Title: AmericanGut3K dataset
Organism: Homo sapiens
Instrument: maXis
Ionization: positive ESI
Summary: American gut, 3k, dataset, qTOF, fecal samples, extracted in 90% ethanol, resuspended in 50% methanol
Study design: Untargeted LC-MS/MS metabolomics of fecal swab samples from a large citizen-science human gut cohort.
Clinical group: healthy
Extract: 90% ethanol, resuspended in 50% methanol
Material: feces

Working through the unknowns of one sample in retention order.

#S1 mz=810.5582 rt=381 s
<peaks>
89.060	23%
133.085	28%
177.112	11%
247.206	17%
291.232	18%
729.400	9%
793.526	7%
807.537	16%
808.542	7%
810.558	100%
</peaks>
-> [M+NH4]+ of C41H76O14; best candidate, uncertain: CCCCCCCCCc1ccc(OCCOCCOCCOCCOCCOCCOCCOCCOCCOCCOCCOCCOCCO)cc1. A better scan would help confirm this. Confidence 0.62.
Ranked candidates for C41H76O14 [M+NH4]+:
0.62 CCCCCCCCCc1ccc(OCCOCCOCCOCCOCCOCCOCCOCCOCCOCCOCCOCCOCCO)cc1
0.38 something else
Peak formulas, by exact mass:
m/z 89.060 C4H9O2+
m/z 247.206 C17H27O+
m/z 291.232 C19H31O2+
m/z 810.558 C41H80NO14+ (precursor)

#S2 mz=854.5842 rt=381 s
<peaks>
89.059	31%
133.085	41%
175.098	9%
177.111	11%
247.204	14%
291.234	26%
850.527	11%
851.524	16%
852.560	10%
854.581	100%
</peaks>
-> [M+NH4]+ of C43H80O15; a weak lead is CCCCCCCCCc1ccc(OCCOCCOCCOCCOCCOCCOCCOCCOCCOCCOCCOCCOCCOCCO)cc1 or something close to it.

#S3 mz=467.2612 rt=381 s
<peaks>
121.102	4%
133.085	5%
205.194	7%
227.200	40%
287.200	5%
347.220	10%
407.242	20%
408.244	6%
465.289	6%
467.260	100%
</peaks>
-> Best ion formula, uncertain: C23H40NaO8+. A better scan would help confirm this. Confidence 0.83.
Peak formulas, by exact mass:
m/z 227.200 C14H27O2+
m/z 347.220 C19H32NaO4+
m/z 407.242 C23H35O6+
m/z 467.260 C23H40NaO8+ (precursor)
